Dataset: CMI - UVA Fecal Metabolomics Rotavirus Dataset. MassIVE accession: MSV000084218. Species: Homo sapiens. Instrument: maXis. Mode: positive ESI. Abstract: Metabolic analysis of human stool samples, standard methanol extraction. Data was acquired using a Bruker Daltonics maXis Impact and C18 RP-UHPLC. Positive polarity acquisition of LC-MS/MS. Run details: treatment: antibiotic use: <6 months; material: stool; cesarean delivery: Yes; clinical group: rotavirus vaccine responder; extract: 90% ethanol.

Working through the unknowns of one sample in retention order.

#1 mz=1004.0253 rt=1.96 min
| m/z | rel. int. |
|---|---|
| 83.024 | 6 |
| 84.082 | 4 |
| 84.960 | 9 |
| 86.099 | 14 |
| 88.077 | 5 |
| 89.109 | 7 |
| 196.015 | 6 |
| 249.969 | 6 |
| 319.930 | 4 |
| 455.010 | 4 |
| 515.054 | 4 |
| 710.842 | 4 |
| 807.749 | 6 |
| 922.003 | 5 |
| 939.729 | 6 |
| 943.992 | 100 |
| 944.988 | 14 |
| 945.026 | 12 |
Fragments with one fitting formula: 89.109 C4H13N2+, 83.024 C3H3N2O+.

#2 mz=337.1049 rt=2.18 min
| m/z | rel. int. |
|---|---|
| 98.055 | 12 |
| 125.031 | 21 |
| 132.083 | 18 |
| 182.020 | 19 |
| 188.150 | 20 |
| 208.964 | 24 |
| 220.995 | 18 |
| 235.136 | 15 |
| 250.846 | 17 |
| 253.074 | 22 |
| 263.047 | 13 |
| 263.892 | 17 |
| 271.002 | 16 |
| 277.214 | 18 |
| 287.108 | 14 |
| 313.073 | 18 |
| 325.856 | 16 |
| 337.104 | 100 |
Tentative composition C18H18NaO5+. Another ion of the same compound would help confirm this. Much of the strong signal is not assigned to this ion.

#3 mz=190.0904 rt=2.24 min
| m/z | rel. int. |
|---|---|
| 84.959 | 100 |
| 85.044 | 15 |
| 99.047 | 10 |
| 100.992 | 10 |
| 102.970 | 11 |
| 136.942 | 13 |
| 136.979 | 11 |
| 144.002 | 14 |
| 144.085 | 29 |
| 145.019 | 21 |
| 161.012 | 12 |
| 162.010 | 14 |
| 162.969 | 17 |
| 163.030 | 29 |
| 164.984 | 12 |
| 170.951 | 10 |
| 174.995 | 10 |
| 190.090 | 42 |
Tentative composition C8H16NO2S+. A better scan would help confirm this. Much of the strong signal is not assigned to this ion.

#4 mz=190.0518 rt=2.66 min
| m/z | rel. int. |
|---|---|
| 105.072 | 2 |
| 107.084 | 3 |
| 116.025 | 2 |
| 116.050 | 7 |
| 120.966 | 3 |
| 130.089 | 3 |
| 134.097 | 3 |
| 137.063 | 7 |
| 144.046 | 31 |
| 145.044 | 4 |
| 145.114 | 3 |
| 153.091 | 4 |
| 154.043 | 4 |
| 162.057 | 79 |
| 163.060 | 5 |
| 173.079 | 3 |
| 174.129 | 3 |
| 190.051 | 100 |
Likely formula C10H7NO3 ([M+H]+, ion C10H8NO3+). A better scan would help confirm this.
Chance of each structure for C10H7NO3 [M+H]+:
- Kynurenic acid, O=C(O)c1cc(=O)c2ccccc2[nH]1 (23%)
- 8-hydroxy-2-quinolinecarboxylic acid, O=C(O)c1ccc2cccc(O)c2n1 (13%)
- other (64%)
Assigned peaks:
- 190.051 precursor
- 162.057 C9H8NO2+ (loss of CO)
- 144.046 C9H6NO+ (loss of CH2O2)
- 116.050 C8H6N+ (loss of C2H2O3)

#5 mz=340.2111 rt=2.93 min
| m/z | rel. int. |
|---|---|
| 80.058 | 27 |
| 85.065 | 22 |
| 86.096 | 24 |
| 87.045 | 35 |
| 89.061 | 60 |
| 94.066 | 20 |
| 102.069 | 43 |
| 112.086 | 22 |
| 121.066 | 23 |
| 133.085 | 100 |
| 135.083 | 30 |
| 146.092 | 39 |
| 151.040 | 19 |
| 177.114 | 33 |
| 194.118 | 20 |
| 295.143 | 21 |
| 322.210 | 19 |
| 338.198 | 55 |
Fragments with one fitting formula: 94.066 C6H8N+, 89.061 C4H9O2+, 87.045 C4H7O2+, 86.096 C5H12N+.

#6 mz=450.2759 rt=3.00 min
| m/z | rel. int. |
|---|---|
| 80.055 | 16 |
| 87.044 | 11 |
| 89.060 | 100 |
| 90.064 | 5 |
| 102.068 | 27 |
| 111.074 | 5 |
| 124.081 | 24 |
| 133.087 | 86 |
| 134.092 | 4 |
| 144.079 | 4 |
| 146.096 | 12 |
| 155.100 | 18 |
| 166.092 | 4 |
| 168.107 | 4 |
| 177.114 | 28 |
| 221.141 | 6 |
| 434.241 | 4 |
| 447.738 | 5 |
Fragments with one fitting formula: 89.060 C4H9O2+, 87.044 C4H7O2+.

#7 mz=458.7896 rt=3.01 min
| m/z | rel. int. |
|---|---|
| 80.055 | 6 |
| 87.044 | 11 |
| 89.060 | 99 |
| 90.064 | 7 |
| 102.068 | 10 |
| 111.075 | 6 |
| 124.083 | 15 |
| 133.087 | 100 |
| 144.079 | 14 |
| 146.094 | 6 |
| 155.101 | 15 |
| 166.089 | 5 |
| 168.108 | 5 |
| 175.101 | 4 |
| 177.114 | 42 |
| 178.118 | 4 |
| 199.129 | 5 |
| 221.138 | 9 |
Fragments with one fitting formula: 89.060 C4H9O2+, 87.044 C4H7O2+.

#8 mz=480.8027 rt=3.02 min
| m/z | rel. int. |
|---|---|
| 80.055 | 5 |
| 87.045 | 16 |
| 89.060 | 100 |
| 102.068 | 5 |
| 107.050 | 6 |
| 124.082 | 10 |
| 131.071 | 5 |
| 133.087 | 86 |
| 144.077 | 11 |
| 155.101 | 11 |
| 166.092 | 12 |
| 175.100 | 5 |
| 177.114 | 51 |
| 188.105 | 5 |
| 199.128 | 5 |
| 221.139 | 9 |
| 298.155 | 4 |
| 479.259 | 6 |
Fragments with one fitting formula: 89.060 C4H9O2+, 87.045 C4H7O2+.

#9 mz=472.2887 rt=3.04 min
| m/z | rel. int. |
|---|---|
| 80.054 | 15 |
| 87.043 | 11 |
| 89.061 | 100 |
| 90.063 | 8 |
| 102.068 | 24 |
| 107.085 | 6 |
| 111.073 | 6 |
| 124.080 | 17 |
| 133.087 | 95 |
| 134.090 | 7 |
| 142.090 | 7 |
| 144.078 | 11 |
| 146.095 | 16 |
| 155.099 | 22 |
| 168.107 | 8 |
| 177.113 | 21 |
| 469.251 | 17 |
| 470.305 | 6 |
Fragments with one fitting formula: 89.061 C4H9O2+, 87.043 C4H7O2+.

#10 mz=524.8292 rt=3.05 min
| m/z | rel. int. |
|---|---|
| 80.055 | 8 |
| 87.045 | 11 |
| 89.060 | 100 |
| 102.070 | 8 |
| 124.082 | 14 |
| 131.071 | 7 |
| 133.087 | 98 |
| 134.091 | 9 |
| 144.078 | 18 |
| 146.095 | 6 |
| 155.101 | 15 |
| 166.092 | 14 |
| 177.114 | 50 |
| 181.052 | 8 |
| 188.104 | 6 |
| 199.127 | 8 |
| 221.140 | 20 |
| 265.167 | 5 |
Fragments with one fitting formula: 89.060 C4H9O2+, 87.045 C4H7O2+.

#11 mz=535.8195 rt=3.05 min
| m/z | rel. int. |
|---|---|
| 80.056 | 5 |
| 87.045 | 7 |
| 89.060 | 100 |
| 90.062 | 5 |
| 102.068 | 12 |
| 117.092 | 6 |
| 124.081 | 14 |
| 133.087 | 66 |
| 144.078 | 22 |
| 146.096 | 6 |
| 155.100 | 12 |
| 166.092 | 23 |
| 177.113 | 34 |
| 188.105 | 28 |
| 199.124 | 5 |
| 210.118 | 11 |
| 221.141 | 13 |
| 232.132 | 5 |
Fragments with one fitting formula: 89.060 C4H9O2+, 87.045 C4H7O2+.

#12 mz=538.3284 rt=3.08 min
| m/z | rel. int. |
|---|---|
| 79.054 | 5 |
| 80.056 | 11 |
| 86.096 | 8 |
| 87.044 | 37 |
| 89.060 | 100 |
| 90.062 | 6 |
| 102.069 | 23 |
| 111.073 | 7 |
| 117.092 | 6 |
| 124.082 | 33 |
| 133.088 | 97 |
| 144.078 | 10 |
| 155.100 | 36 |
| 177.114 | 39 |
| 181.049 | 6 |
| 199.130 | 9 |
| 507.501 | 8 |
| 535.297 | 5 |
Fragments with one fitting formula: 133.088 C6H13O3+, 89.060 C4H9O2+, 87.044 C4H7O2+.

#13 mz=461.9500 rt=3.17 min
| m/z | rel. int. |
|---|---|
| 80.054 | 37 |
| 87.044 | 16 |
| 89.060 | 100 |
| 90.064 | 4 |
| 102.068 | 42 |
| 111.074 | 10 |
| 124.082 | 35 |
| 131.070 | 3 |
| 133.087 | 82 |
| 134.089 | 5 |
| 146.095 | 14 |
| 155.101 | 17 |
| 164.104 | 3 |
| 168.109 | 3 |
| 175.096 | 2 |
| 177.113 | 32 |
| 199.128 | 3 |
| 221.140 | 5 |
Fragments with one fitting formula: 89.060 C4H9O2+, 87.044 C4H7O2+.

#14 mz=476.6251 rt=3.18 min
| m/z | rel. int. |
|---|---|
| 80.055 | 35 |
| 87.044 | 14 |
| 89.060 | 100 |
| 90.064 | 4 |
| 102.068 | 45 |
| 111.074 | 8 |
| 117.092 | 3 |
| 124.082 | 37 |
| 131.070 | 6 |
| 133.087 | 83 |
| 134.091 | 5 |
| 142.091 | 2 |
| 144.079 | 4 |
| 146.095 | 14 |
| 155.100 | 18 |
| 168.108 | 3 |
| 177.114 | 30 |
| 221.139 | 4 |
Fragments with one fitting formula: 89.060 C4H9O2+, 87.044 C4H7O2+.

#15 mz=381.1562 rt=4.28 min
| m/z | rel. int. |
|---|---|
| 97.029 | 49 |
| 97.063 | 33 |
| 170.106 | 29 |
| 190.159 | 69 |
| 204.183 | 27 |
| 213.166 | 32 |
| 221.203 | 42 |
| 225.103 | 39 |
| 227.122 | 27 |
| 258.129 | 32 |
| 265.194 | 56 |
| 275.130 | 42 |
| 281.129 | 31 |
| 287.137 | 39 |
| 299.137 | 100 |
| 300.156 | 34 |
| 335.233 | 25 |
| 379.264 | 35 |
Unknown.
